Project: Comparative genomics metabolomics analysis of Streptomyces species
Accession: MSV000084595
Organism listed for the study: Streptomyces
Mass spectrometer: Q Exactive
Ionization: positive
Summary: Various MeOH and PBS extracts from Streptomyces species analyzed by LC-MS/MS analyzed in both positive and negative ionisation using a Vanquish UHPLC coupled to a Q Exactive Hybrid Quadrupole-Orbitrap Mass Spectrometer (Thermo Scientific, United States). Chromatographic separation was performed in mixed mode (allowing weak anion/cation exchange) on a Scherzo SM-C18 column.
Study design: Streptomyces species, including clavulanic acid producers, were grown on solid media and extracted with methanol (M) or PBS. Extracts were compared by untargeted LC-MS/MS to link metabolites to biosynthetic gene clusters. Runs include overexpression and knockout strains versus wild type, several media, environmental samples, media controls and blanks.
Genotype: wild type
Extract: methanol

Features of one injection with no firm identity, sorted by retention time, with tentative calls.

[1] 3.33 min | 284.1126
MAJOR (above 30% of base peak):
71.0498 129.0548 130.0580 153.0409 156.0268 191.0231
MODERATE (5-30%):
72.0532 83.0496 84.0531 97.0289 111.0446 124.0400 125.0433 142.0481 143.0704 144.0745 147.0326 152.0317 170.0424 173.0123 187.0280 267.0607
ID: Ion formula probably C13H18NO6+. Some main peaks are unassigned, so the spectrum may be mixed.

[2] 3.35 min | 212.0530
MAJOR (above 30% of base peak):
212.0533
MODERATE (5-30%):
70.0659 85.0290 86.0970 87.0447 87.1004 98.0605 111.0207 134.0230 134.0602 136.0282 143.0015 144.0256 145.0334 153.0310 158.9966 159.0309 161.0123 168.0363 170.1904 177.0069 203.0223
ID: Ion formula probably C7H11NNaO5+. This ion alone may not settle the call.

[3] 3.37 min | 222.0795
MAJOR (above 30% of base peak):
98.0605 [C5H8NO+] 124.0396 [C6H6NO2+ (C2H10O2S lost)] 158.0813 [C7H12NO3+ (CH4OS lost)] 180.0656
MODERATE (5-30%):
88.0399 [C3H6NO2+] 101.0238 [C4H5O3+] 106.0293 [C6H4NO+] 134.0238 134.0601 [C8H8NO+ (H8O3S lost)] 140.0345 [C6H6NO3+ (C2H10OS lost)] 152.0343 160.0864 162.0551 164.0565
MINOR (below 5%):
116.0709 [C5H10NO2+]
ID: Ion C8H16NO4S+, likely [M+H]+ of C8H15NO4S; structure open. Likely class: Carboxylic acids and derivatives. A better scan would help confirm this. Confidence 0.92.

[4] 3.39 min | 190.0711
MAJOR (above 30% of base peak):
84.0451 [C4H6NO+] 100.0762 [C5H10NO+ (C2H2O4 lost)] 102.0553 [C4H8NO2+ (C3H4O3 lost)] 130.0501 [C5H8NO3+ (C2H4O2 lost)] 132.0546 132.0810 146.0605 146.0813 [C6H12NO3+ (CO2 lost)] 175.0756
MODERATE (5-30%):
82.0657 [C5H8N+] 83.0610 91.0547 94.0656 [C6H8N+ (CH4O5 lost)] 98.0605 [C5H8NO+ (C2H4O4 lost)] 105.0702 128.0709 [C6H10NO2+ (CH2O3 lost)] 131.0532 132.0657 [C5H10NO3+ (C2H2O2 lost)] 146.0966 164.0702 174.0548 174.0762
ID: Ion C7H12NO5+, likely [M+H]+ of C7H11NO5; structure open. Confidence 0.77.

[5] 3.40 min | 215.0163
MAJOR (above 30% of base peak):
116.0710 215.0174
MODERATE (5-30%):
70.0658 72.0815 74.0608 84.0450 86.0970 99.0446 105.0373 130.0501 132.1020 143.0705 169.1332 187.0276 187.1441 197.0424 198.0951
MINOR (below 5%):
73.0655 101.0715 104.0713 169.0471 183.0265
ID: No formula scored well. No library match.

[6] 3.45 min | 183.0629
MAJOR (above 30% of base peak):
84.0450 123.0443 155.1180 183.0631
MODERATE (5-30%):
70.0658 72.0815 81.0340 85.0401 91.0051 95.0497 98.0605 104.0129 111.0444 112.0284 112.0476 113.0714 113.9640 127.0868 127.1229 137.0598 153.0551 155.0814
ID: By mass alone: 113.0714 C5H9N2O+, 111.0444 C6H7O2+. No formula scored well. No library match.

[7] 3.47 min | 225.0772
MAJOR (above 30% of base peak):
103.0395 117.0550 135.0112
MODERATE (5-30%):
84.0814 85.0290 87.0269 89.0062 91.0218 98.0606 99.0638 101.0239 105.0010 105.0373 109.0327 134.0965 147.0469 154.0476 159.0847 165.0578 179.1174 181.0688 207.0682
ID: Neutral losses: H2O to 207.0682. By mass alone: 134.0965 C9H12N+, 117.0550 C5H9O3+, 103.0395 C4H7O3+, 101.0239 C4H5O3+, 85.0290 C4H5O2+. No formula scored well. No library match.

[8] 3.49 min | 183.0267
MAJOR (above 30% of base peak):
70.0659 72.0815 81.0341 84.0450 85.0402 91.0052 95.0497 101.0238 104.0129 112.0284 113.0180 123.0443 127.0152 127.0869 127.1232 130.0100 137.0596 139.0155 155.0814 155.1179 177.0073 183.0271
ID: By mass alone: 101.0238 C4H5O3+, 81.0341 C5H5O+. No formula scored well. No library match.

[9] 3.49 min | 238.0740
MAJOR (above 30% of base peak):
128.0708 [C6H10NO2+] 174.0762 [C7H12NO4+ (CH4OS lost)]
MODERATE (5-30%):
74.0244 [C2H4NO2+] 84.0451 [C4H6NO+] 102.0554 [C4H8NO2+] 109.0287 [C6H5O2+] 110.0605 [C6H8NO+] 130.0501 [C5H8NO3+] 164.0705 166.0534 [C5H12NO3S+ (C3H4O2 lost)] 192.0656 238.0717
MINOR (below 5%):
154.0501 [C7H8NO3+ (CH8O2S lost)]
ID: Ion formula probably C8H16NO5S+. The call may need more than this one scan. Confidence 0.72.
Candidates for C8H15NO5S [M+H]+, with the chance of each: CC(O)C(=O)NC(CCS(C)=O)C(=O)O (in silico) (12%) | not listed (88%)

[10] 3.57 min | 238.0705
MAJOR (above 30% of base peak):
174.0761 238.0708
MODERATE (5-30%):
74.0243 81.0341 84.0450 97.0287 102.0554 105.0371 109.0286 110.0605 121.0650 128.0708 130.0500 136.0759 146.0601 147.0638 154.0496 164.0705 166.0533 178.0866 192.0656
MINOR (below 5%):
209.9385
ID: Ion formula probably C11H12NO5+. A better scan would help confirm this.

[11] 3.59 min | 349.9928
MAJOR (above 30% of base peak):
90.9482 149.9611 160.9532 191.9713 [C3H2N3O5S+] 205.9872 [C4H4N3O5S+] 227.9715 259.9977 [C7H6N3O6S+ (C2H2O4 lost)]
MODERATE (5-30%):
72.9378 108.9586 [CHO4S+] 125.9612 131.9505 150.9689 174.9688 [C3HN3O4S+•] 175.9765 [C3H2N3O4S+] 178.9638 189.9559 [C3N3O5S+] 192.9795 [C3H3N3O5S+•] 217.9872 [C5H4N3O5S+] 219.9653 245.9820 [C6H4N3O6S+] 257.9821 [C7H4N3O6S+ (C2H4O4 lost)] 306.0033 [C8H8N3O8S+ (CO2 lost)]
ID: Ion formula probably C9H8N3O10S+. Confidence 0.58.

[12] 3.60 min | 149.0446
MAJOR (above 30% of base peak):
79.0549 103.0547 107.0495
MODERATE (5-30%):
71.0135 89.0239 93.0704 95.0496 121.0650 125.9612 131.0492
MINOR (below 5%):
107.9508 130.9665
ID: Composition C5H9O5+; not identified further. This ion alone may not settle the call. Some main peaks are unassigned, so the spectrum may be mixed.

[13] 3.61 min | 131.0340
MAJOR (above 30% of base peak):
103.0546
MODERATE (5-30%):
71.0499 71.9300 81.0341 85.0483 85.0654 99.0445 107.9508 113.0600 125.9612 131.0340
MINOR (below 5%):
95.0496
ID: Ion C5H7O4+, likely [M+H]+ of C5H6O4; structure open. Some main peaks are unassigned, so the spectrum may be mixed.

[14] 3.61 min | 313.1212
MAJOR (above 30% of base peak):
120.0810 [C8H10N+] 130.0500 [C5H8NO3+] 166.0533 [C5H12NO3S+] 249.1237 [C13H17N2O3+ (CH4OS lost)]
MODERATE (5-30%):
74.0243 [C2H4NO2+] 75.0270 [C3H7S+] 84.0450 [C4H6NO+] 102.0554 [C4H8NO2+] 149.0273 [C5H9O3S+] 214.0862 [C13H12NO2+ (CH9NO2S lost)] 313.1218 [precursor]
ID: [M+H]+ of C14H20N2O4S; a weak lead is CS(=O)CCC(NC(=O)C(N)Cc1ccccc1)C(=O)O or something close to it. Likely class: Carboxylic acids and derivatives. Confidence 0.52.
Candidates for C14H20N2O4S [M+H]+, with the chance of each: CS(=O)CCC(NC(=O)C(N)Cc1ccccc1)C(=O)O (52%) | not listed (48%)

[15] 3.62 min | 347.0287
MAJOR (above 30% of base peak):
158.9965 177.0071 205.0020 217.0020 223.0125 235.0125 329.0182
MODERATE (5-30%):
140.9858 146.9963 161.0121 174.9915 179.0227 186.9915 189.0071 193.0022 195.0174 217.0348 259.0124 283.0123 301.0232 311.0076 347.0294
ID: Reads as metal adduct ion. Confidence 0.77.

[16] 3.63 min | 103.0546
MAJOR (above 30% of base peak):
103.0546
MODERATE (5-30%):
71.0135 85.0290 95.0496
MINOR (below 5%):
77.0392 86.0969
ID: Ion formula probably C8H7+. The call may need more than this one scan.

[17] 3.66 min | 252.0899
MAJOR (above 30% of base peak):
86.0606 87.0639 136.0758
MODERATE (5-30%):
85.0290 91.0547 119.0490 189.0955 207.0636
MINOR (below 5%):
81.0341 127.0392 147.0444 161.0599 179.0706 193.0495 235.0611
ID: By mass alone: 136.0758 C8H10NO+, 119.0490 C8H7O+, 91.0547 C7H7+, 86.0606 C4H8NO+, 85.0290 C4H5O2+. Commonly read as 136.0758 (tyrosine immonium), though other structures fit. No formula scored well. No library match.

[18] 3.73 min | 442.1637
MAJOR (above 30% of base peak):
213.0870 [C9H13N2O4+] 277.0852
MODERATE (5-30%):
84.0450 [C4H6NO+] 120.0810 [C8H10N+] 130.0501 [C5H8NO3+] 166.0533 [C5H12NO3S+] 166.0862 [C9H12NO2+] 167.0816 [C8H11N2O2+] 195.0765 [C9H11N2O3+] 253.0852 [C8H17N2O5S+] 259.0748 [C10H15N2O4S+]
MINOR (below 5%):
74.0243 [C2H4NO2+]
ID: Ion C19H28N3O7S+, likely [M+H]+ of C19H27N3O7S; structure open. Confidence 0.81.
Candidates for C19H27N3O7S [M+H]+, with the chance of each: CS(=O)CCC(NC(=O)CCC(N)C(=O)O)C(=O)NC(Cc1ccccc1)C(=O)O (in silico) (5%) | CS(=O)CCC(N)C(=O)NC(CCC(=O)O)C(=O)NC(Cc1ccccc1)C(=O)O (in silico) (4%) | CS(=O)CCC(NC(=O)C(N)CCC(=O)O)C(=O)NC(Cc1ccccc1)C(=O)O (in silico) (3%) | not listed (88%)

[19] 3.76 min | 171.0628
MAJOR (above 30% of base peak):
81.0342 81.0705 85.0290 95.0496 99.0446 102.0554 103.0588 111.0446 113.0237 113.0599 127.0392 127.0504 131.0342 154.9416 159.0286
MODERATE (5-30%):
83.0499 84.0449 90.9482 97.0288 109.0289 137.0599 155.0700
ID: Ion formula probably C6H12NaO4+. A better scan would help confirm this.

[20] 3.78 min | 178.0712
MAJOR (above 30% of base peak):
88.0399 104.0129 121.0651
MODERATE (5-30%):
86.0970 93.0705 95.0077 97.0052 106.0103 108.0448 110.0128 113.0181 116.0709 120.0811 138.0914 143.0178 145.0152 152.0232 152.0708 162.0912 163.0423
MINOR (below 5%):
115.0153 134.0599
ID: By mass alone: 116.0709 C5H10NO2+, 88.0399 C3H6NO2+. No formula scored well. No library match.

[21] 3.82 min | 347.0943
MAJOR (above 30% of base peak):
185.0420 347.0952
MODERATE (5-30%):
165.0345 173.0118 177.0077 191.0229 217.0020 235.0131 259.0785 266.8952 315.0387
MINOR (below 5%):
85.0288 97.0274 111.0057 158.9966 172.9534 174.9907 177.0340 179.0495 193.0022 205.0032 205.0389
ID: Ion formula probably C12H20NaO10+.

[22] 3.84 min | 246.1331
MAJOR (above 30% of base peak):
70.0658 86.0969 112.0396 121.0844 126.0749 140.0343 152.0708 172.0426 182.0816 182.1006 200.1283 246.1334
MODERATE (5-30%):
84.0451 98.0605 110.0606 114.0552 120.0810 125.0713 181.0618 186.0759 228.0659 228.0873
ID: Neutral losses: CH2O2 to 200.1283. By mass alone: 125.0713 C6H9N2O+, 120.0810 C8H10N+, 114.0552 C5H8NO2+, 112.0396 C5H6NO2+, 110.0606 C6H8NO+, 98.0605 C5H8NO+, 86.0969 C5H12N+, 84.0451 C4H6NO+, 70.0658 C4H8N+. Commonly read as 120.0810 (phenylalanine immonium), 86.0969 (leucine or isoleucine immonium), 84.0451 (glutamate or glutamine fragment), though other structures fit. No formula scored well. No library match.
